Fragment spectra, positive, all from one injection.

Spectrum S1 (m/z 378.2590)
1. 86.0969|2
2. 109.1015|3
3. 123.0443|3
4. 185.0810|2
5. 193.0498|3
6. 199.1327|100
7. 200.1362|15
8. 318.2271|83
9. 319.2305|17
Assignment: Ranked ion formulas (unconfirmed): C17H36N3O6+ 0.11. tR 109 s.

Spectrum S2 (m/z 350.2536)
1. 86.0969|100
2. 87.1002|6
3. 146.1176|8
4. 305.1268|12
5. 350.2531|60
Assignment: Ranked ion formulas (unconfirmed): C17H36NO6+ 0.68. Fragments with one fitting formula: 146.1176 C7H16NO2+, 86.0969 C5H12N+. tR 117 s.

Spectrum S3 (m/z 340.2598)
1. 85.0297|4
2. 86.0969|6 "C5H12N+"
3. 87.0446|6 "C4H7O2+"
4. 89.0602|11
5. 95.0506|4
6. 96.0811|18 "C6H10N+"
7. 99.0455|4
8. 113.1076|14 "C6H13N2+"
9. 114.0915|26 "C6H12NO+"
10. 133.0857|8
11. 209.1646|53 "C12H21N2O+"
12. 210.1677|8
13. 226.1914|7 "C12H24N3O+"
14. 227.1750|23 "C12H23N2O2+"
15. 269.1357|9
16. 274.0822|5
17. 297.1906|5
18. 322.2128|6
19. 322.2483|100 "C18H32N3O2+ (H2O lost)"
20. 323.1531|4
21. 323.2515|24
22. 340.2590|99 "C18H34N3O3+ (precursor)"
Assignment: [M+H]+ of C18H33N3O3, probably O=C1CCCCCNC(=O)CCCCCNC(=O)CCCCCN1. Confidence 0.71. tR 118 s.
Chance of each structure for C18H33N3O3 [M+H]+: O=C1CCCCCNC(=O)CCCCCNC(=O)CCCCCN1: 0.71; not listed: 0.29

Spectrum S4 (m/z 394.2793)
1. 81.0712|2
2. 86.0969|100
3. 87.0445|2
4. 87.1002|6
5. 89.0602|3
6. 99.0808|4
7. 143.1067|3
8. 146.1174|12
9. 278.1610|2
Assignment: Ranked ion formulas (unconfirmed): C19H40NO7+ 0.89. Fragments with one fitting formula: 86.0969 C5H12N+. tR 127 s.

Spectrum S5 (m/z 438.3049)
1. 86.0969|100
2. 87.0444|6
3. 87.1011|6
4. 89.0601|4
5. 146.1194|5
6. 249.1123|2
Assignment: Ranked ion formulas (unconfirmed): C21H44NO8+ 0.57. Assuming C21H44NO8+: assigned ions: 89.0601 C4H9O2+, 87.0444 C4H7O2+. tR 138 s.

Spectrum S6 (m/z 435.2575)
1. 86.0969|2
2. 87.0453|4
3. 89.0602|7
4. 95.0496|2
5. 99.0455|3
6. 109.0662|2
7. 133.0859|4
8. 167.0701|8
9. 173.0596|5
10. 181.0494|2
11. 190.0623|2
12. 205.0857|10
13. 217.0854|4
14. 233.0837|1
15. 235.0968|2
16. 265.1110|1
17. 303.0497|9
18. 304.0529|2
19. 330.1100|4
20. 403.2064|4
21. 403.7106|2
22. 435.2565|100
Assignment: Fragments with one fitting formula: 95.0496 C6H7O+, 89.0602 C4H9O2+, 86.0969 C5H12N+. tR 163 s.

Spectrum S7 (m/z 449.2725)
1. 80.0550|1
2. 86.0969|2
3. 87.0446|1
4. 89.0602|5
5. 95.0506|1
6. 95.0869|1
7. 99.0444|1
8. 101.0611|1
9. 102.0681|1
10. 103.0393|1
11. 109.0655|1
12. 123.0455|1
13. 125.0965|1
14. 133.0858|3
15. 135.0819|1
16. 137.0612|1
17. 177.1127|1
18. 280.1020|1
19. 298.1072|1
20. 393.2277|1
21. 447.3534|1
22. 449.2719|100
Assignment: Fragments with one fitting formula: 125.0965 C8H13O+, 109.0655 C7H9O+, 103.0393 C4H7O3+, 99.0444 C5H7O2+, 89.0602 C4H9O2+, 87.0446 C4H7O2+, 86.0969 C5H12N+. tR 176 s.

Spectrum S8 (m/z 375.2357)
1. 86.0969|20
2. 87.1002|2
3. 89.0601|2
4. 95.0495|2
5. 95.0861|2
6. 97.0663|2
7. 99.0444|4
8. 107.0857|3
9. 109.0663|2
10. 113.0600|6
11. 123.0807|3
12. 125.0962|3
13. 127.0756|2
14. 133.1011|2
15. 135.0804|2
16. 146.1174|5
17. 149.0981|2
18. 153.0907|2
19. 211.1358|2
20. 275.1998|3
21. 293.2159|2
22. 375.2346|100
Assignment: Fragments with one fitting formula: 127.0756 C7H11O2+, 125.0962 C8H13O+, 123.0807 C8H11O+, 113.0600 C6H9O2+, 107.0857 C8H11+, 99.0444 C5H7O2+, 95.0861 C7H11+, 95.0495 C6H7O+, 89.0601 C4H9O2+, 86.0969 C5H12N+. tR 181 s.

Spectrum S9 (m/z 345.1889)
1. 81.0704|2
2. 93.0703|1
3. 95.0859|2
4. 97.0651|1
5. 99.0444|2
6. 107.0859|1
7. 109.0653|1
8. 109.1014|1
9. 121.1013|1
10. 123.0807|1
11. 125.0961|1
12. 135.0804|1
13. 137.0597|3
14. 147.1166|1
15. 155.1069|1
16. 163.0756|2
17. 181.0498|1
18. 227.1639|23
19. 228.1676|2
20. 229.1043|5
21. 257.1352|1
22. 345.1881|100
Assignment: Ranked ion formulas (unconfirmed): C17H29O7+ 0.13. Fragments with one fitting formula: 125.0961 C8H13O+, 107.0859 C8H11+, 99.0444 C5H7O2+, 95.0859 C7H11+, 81.0704 C6H9+. tR 192 s.

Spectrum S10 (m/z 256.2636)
1. 81.0704|3 "C6H9+"
2. 85.0653|1 "C5H9O+"
3. 88.0762|2 "C4H10NO+"
4. 93.0703|1 "C7H9+"
5. 95.0859|3 "C7H11+"
6. 100.1135|1
7. 105.0338|5
8. 107.0870|1
9. 109.1016|2 "C8H13+"
10. 119.0871|1
11. 123.1182|1
12. 128.1434|3 "C8H18N+"
13. 133.1030|1
14. 142.1589|7 "C9H20N+"
15. 144.1382|8 "C8H18NO+"
16. 155.1067|2
17. 163.0751|8
18. 184.2057|2 "C12H26N+ (C4H8O lost)"
19. 200.2007|34 "C12H26NO+ (C4H8 lost)"
20. 201.2039|5
21. 212.2008|9 "C13H26NO+ (C3H8 lost)"
22. 256.2631|100 "C16H34NO+ (precursor)"
Assignment: Ion C16H34NO+, likely [M+H]+ of C16H33NO; structure open. Confidence 0.77. tR 222 s.

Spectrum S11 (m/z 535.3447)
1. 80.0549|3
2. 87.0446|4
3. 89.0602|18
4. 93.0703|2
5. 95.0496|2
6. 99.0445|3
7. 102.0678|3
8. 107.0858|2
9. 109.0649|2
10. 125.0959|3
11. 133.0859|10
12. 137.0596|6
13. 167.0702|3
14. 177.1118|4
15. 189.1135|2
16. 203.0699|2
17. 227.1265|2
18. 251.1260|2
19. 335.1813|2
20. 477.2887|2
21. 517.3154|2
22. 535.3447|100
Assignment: Ranked ion formulas (unconfirmed): C25H52NaO10+ 0.20. Fragments with one fitting formula: 109.0649 C7H9O+, 107.0858 C8H11+, 99.0445 C5H7O2+, 95.0496 C6H7O+, 93.0703 C7H9+, 89.0602 C4H9O2+, 87.0446 C4H7O2+. tR 222 s.

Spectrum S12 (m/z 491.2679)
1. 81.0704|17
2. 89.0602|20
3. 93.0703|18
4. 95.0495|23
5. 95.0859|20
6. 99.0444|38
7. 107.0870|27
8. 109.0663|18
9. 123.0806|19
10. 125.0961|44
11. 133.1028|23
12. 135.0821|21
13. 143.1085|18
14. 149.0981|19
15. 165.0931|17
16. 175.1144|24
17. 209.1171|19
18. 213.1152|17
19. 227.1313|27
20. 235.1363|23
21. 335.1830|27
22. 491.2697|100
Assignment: Fragments with one fitting formula: 125.0961 C8H13O+, 123.0806 C8H11O+, 99.0444 C5H7O2+, 95.0859 C7H11+, 95.0495 C6H7O+, 93.0703 C7H9+, 89.0602 C4H9O2+, 81.0704 C6H9+. tR 242 s.

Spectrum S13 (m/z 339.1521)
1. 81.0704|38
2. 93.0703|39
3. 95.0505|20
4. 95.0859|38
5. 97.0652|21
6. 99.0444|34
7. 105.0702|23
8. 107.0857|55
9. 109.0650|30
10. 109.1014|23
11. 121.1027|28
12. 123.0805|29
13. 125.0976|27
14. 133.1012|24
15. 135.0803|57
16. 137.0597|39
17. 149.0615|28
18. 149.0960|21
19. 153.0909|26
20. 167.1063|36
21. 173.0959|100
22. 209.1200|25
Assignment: Fragments with one fitting formula: 123.0805 C8H11O+, 109.1014 C8H13+, 109.0650 C7H9O+, 107.0857 C8H11+, 105.0702 C8H9+, 99.0444 C5H7O2+, 97.0652 C6H9O+, 95.0859 C7H11+, 93.0703 C7H9+, 81.0704 C6H9+. tR 250 s.

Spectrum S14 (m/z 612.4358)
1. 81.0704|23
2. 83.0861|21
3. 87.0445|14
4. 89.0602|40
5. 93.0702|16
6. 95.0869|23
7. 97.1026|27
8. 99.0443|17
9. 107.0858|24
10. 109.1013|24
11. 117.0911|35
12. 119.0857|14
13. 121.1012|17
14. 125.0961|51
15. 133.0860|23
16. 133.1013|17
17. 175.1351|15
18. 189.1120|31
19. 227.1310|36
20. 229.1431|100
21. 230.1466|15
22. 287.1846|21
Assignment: Fragments with one fitting formula: 125.0961 C8H13O+, 121.1012 C9H13+, 119.0857 C9H11+, 117.0911 C6H13O2+, 109.1013 C8H13+, 107.0858 C8H11+, 99.0443 C5H7O2+, 93.0702 C7H9+, 89.0602 C4H9O2+, 87.0445 C4H7O2+, 83.0861 C6H11+, 81.0704 C6H9+. tR 299 s.

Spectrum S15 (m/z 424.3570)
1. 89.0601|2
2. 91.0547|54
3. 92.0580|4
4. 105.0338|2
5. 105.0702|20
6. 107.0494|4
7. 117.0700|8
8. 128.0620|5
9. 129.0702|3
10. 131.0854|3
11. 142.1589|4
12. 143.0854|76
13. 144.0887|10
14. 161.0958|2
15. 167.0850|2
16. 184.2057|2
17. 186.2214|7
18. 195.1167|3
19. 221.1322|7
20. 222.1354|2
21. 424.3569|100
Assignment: Ranked ion formulas (unconfirmed): C29H46NO+ 0.86. Top candidate: [M+H]+ of C29H45NO. Assuming C29H46NO+: fragments: 221.1322 C17H17+, 186.2214 C12H28N+, 143.0854 C11H11+, 142.1589 C9H20N+, 129.0702 C10H9+, 117.0700 C9H9+, 107.0494 C7H7O+, 105.0702 C8H9+, 91.0547 C7H7+. tR 301 s.

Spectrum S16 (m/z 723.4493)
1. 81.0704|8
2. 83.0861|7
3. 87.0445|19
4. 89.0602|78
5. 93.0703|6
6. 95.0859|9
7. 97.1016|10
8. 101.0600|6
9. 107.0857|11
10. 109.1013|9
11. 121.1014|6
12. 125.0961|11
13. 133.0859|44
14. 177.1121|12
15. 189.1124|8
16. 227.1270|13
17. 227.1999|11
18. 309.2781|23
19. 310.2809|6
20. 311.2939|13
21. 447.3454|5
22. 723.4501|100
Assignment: Best ion formula, uncertain: C39H64NO11+. The selected precursor is its M+1 isotope peak. Confidence 0.52. tR 305 s.

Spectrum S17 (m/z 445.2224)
1. 80.0550|5
2. 81.0704|5 "C6H9+"
3. 83.0861|4
4. 85.1017|4 "C6H13+"
5. 87.0445|5 "C4H7O2+"
6. 89.0602|35 "C4H9O2+"
7. 95.0859|7 "C7H11+"
8. 102.0679|4
9. 107.0857|6 "C8H11+"
10. 109.1015|5 "C8H13+"
11. 133.0860|18
12. 133.1009|4
13. 177.1121|4 "C8H17O4+"
14. 202.9619|98 "C4H4NaO6S+"
15. 203.9652|7
16. 220.9724|100 "C4H6NaO7S+"
17. 221.9755|6
18. 222.9675|4
19. 283.2623|4
20. 309.2780|7 "C18H38NaO2+"
21. 311.2937|7
22. 333.0974|16 "C12H22NaO7S+"
Assignment: [M+Na]+ of C20H38O7S, probably Docusate, CCCCC(CC)COC(=O)CC(C(=O)OCC(CC)CCCC)S(=O)(=O)O. Confidence 0.70. tR 324 s.
Chance of each structure for C20H38O7S [M+Na]+: Docusate, CCCCC(CC)COC(=O)CC(C(=O)OCC(CC)CCCC)S(=O)(=O)O: 0.70; 1,4-dioctoxy-1,4-dioxobutane-2-sulfonic acid, CCCCCCCCOC(=O)CC(C(=O)OCCCCCCCC)S(=O)(=O)O: 0.06; not listed: 0.24

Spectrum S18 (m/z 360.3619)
1. 91.0546|7 "C7H7+"
2. 117.0700|2
3. 119.0856|100 "C9H11+"
4. 120.0889|11
5. 136.1120|3
6. 164.1432|5 "C11H18N+"
7. 240.2682|16 "C16H34N+"
8. 241.2716|3
9. 360.3619|48 "C25H46N+ (precursor)"
Assignment: Tentatively (4-ethylphenyl)methyl-dimethyl-tetradecylazanium, CCCCCCCCCCCCCC[N+](C)(C)Cc1ccc(CC)cc1 or a related isomer (C25H46N, [M]+). Likely class: Benzene and substituted derivatives. Confidence 0.61. tR 337 s.
Chance of each structure for C25H46N [M]+: (4-ethylphenyl)methyl-dimethyl-tetradecylazanium, CCCCCCCCCCCCCC[N+](C)(C)Cc1ccc(CC)cc1: 0.61; not listed: 0.39

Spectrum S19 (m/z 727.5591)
1. 83.0861|5 "C6H11+"
2. 85.1017|45 "C6H13+"
3. 87.0445|12 "C4H7O2+"
4. 87.0810|3
5. 89.0602|100 "C4H9O2+"
6. 90.0634|4
7. 97.1016|11 "C7H13+"
8. 99.1172|7 "C7H15+"
9. 103.0393|6 "C4H7O3+"
10. 111.1170|8 "C8H15+"
11. 113.1326|5 "C8H17+"
12. 117.0911|26 "C6H13O2+"
13. 131.1066|6 "C7H15O2+"
14. 133.0859|20
15. 161.1171|6 "C8H17O3+"
16. 169.1949|6 "C12H25+"
17. 175.1328|4
18. 177.1119|12 "C8H17O4+"
19. 213.2208|5 "C14H29O+"
20. 257.2469|17 "C16H33O2+"
21. 301.2733|7 "C18H37O3+"
22. 447.3466|4
Assignment: Ion C38H79O12+, likely [M+H]+ of C38H78O12; structure open. Confidence 0.91. tR 350 s.
Chance of each structure for C38H78O12 [M+H]+: CCCCCCCCCCCCOCCOCCOCCOCCOCCOCCOCCOCCOCCOCCOCCOCCCC: 0.06; CCCCCCCCCCCCOCCOCCOCCOCC(C)OCC(C)OCC(C)OCC(C)OCCOCCOCCOCCO (in silico): 0.04; CCCCCCCCCCCCOCCOCC(C)OCC(C)OCC(C)OCC(C)OCCOCCOCCOCCOCCOCCO (in silico): 0.03; CCCCCCCCCCCCOCCOCCOCC(C)OCC(C)OCC(C)OCC(C)OCCOCCOCCOCCOCCO (in silico): 0.03; not listed: 0.84

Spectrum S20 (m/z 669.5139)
1. 83.0861|4
2. 85.1017|20 "C6H13+"
3. 87.0445|19 "C4H7O2+"
4. 89.0602|100 "C4H9O2+"
5. 90.0634|4
6. 97.1015|5 "C7H13+"
7. 99.1172|3
8. 111.1171|4
9. 117.0912|8 "C6H13O2+"
10. 131.0703|3
11. 133.0859|47
12. 134.0892|3
13. 177.1120|15 "C8H17O4+"
14. 221.1378|3
15. 257.2472|3
16. 283.2627|6 "C18H35O2+"
17. 299.2939|2
18. 625.4888|3
Assignment: Tentatively CCCCCCCCCCCCCCCOCCOCCOCCOCCOCCOCCOCCOCCOCCOCCO or a related isomer (C35H72O11, [M+H]+). Confidence 0.51. tR 351 s.
Chance of each structure for C35H72O11 [M+H]+: CCCCCCCCCCCCCCCOCCOCCOCCOCCOCCOCCOCCOCCOCCOCCO: 0.38; not listed: 0.62

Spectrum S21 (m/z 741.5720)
1. 83.0860|5 "C6H11+"
2. 85.1017|46 "C6H13+"
3. 87.0445|12 "C4H7O2+"
4. 87.0809|4
5. 89.0602|100 "C4H9O2+"
6. 90.0634|5
7. 97.1015|10 "C7H13+"
8. 99.1171|7 "C7H15+"
9. 111.1171|7 "C8H15+"
10. 113.1326|4
11. 117.0911|26 "C6H13O2+"
12. 131.1066|7 "C7H15O2+"
13. 133.0859|15
14. 161.1171|4 "C8H17O3+"
15. 169.1948|5 "C12H25+"
16. 175.1327|5 "C9H19O3+"
17. 177.1119|10 "C8H17O4+"
18. 213.2209|4 "C14H29O+"
19. 221.1379|3
20. 257.2470|11 "C16H33O2+"
21. 301.2729|6 "C18H37O3+"
22. 447.3454|4
Assignment: Ion C39H81O12+, likely [M+H]+ of C39H80O12; structure open. Confidence 0.88. tR 353 s.
Chance of each structure for C39H80O12 [M+H]+: CCCCCCCCCCCCOCCOCCOCCOCCOCCOCCOCCOCCOCCOCCOCCOCC(C)CC: 0.15; CCCCCCCCCCCCOCCOCCOCCOCCOCCOCCOCCOCCOCCOCCOCCOCCCCC: 0.12; CCCCCCCCCCCCOCC(C)OCC(C)OCC(C)OCC(C)OCC(C)OCCOCCOCCOCCOCCOCCO: 0.05; not listed: 0.68

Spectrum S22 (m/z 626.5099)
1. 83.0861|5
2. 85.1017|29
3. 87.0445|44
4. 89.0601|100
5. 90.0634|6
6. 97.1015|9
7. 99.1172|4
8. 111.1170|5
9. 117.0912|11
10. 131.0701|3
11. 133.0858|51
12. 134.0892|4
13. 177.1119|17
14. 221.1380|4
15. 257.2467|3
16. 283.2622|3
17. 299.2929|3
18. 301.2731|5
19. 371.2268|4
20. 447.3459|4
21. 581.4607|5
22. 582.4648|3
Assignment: Fragments with one fitting formula: 117.0912 C6H13O2+, 111.1170 C8H15+, 97.1015 C7H13+, 89.0601 C4H9O2+, 87.0445 C4H7O2+, 85.1017 C6H13+, 83.0861 C6H11+. tR 353 s.

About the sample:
Listed for the study as a whole: Homo sapiens, environmental samples
MS platform: Orbitrap (Q-Exactive)
Preparation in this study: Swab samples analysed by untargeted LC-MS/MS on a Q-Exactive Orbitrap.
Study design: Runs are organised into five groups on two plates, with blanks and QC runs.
Sample: material: swab
